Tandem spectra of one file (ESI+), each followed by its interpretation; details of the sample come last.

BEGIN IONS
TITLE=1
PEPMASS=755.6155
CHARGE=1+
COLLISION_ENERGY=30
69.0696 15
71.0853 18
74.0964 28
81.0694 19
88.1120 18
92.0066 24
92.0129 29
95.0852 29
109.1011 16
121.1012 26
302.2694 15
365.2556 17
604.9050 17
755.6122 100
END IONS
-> Ion formula C46H84NaO6+; adduct and structure open. This ion alone may not settle the call. Retention time: 1396 s.

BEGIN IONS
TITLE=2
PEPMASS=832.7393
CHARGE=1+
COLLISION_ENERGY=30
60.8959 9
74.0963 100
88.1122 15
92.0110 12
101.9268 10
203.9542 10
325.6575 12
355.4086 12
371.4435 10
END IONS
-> Tentative composition C52H98NO6+. This scan alone may not settle the call. Confidence 0.75. Retention time: 1396 s.

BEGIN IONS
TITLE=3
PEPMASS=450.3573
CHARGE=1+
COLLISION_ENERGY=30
60.0808 100 C3H10N+
92.0091 4
149.0232 9 C8H5O3+
END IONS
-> Ion formula C27H48NO4+; adduct and structure open. This scan alone may not settle the call. Confidence 0.95. Retention time: 1396 s.

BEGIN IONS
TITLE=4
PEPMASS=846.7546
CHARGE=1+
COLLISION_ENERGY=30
67.0542 8 C5H7+
71.0856 9 C5H11+
81.0699 7 C6H9+
83.0858 11 C6H11+
88.1119 100
92.0121 16
95.0853 13 C7H11+
102.1276 6
109.1009 6 C8H13+
121.1018 11 C9H13+
END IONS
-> Tentative composition C53H100NO6+. Confidence 0.84. Retention time: 1392 s.

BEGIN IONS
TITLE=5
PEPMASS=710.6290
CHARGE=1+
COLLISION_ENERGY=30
57.0699 75 C4H9+
69.0698 32 C5H9+
71.0490 64 C4H7O+
71.0853 45 C5H11+
81.0697 49 C6H9+
83.0856 31 C6H11+
92.0109 60
95.0856 71 C7H11+
97.1011 42 C7H13+
109.1010 28 C8H13+
409.3289 100
411.3471 81 C25H47O4+
437.3614 49 C27H49O4+
605.5474 44 C39H73O4+ loss of C4H11NO2
END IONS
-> Ion formula C43H84NO6+; adduct and structure open. Confidence 1.00. Retention time: 1393 s.

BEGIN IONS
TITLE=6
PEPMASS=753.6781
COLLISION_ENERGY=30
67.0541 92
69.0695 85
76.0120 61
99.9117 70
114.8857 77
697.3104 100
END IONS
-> Tentative composition C46H90NO6+. What was isolated is the M+1 isotope of that ion. Retention time: 1395 s.

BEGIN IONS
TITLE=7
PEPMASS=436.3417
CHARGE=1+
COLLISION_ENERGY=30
57.0700 10 C4H9+
71.0853 16 C5H11+
149.0229 100 C8H5O3+
167.0334 14 C8H7O4+
END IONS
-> Ion C26H46NO4+, likely [M+NH4]+ of C26H42O4; structure open. Confidence 0.93. Retention time: 1397 s.
Structure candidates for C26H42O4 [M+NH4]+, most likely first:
- Dinonyl phthalate, CCCCCCCCCOC(=O)c1ccccc1C(=O)OCCCCCCCCC 11%
- Octyl decyl phthalate, CCCCCCCCCCOC(=O)c1ccccc1C(=O)OCCCCCCCC 5%
- 1-O-heptyl 2-O-undecyl benzene-1,2-dicarboxylate, CCCCCCCCCCCOC(=O)c1ccccc1C(=O)OCCCCCCC 4%
- bis(2-ethylheptyl) benzene-1,2-dicarboxylate, CCCCCC(CC)COC(=O)c1ccccc1C(=O)OCC(CC)CCCCC 3%
- not listed 77%

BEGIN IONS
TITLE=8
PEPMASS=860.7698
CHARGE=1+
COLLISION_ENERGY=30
82.0358 6
85.1011 11 C6H13+
92.0118 6
102.0256 5
102.1274 100
313.0875 6
333.6682 8
411.4565 7
481.3071 8
484.4258 7
497.7930 7
554.7023 7
763.8643 7
END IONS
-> Tentative composition C54H102NO6+. Confidence 0.81. Retention time: 1392 s.

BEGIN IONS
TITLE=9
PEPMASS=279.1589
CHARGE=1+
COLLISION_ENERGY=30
57.0700 5 C4H9+
71.0854 6 C5H11+
149.0230 100 C8H5O3+ loss of C8H18O
167.0336 4
END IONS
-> [M+H]+ of C16H22O4; best candidate, uncertain: MEHP, CCCCC(CC)COC(=O)c1ccccc1C(=O)O. Confidence 0.67. Retention time: 1393 s.
Structure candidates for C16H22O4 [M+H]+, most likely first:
- MEHP, CCCCC(CC)COC(=O)c1ccccc1C(=O)O 67%
- Octyl hydrogen phthalate, CCCCCCCCOC(=O)c1ccccc1C(=O)O 4%
- not listed 29%

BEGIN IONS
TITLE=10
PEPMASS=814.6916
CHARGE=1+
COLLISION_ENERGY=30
79.0545 24 C6H7+
81.0700 39 C6H9+
92.0100 100
93.0698 34 C7H9+
95.0853 57 C7H11+
99.9448 21
107.0857 28 C8H11+
108.9656 24
121.1012 62 C9H13+
247.8905 30
311.2544 38
355.6579 26
519.4391 59 C33H59O4+
END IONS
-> Tentative composition C51H92NO6+. Retention time: 1395 s.

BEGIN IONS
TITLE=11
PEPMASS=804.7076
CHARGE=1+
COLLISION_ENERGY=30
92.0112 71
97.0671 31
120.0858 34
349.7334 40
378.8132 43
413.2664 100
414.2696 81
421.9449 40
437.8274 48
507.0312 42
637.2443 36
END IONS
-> Tentative composition C50H94NO6+. This scan alone may not settle the call. Much of the strong signal is not assigned to this ion. Retention time: 1397 s.

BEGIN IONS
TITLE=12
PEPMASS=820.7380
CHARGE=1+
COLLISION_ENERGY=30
60.0811 5
71.0856 5 C5H11+
88.1119 100
90.9458 5
92.0100 19
102.1276 5
170.9120 5
224.2092 6
389.7975 6
468.1540 6
473.4629 7
END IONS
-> Tentative composition C51H98NO6+. Confidence 0.58. Retention time: 1395 s.

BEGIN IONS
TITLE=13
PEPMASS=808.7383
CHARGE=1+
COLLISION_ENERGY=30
59.9378 4
74.0749 4
74.0964 8
85.1011 9 C6H13+
88.1122 15
92.0072 13
102.1273 100
119.0087 5
191.9936 5
383.9232 5
655.7144 5
END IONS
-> Tentative composition C50H98NO6+. Confidence 0.53. Retention time: 1396 s.

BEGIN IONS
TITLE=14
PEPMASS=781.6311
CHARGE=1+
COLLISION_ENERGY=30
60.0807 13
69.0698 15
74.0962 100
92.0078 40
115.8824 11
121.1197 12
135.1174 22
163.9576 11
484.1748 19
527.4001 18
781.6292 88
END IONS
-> Ion formula C48H86NaO6+; adduct and structure open. This ion alone may not settle the call. Much of the strong signal is not assigned to this ion. Retention time: 1397 s.

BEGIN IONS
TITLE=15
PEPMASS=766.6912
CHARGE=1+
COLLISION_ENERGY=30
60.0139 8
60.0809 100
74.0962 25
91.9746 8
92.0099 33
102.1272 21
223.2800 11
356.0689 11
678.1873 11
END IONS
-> Tentative composition C47H92NO6+. Confidence 0.52. Retention time: 1394 s.

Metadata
Sample origin: Mus musculus
Acquired on: Thermo Q Exactive Orbitrap
Sample: dose: 100 uM; genotype: wild type; time: 96 h; strain: 3T3-L1; material: differentiated adipocytes (cultured cells); treatment: branched-chain fatty acid mix (iso-FA 16:0, iso-FA 17:0, anteiso-FA 17:0)
Project: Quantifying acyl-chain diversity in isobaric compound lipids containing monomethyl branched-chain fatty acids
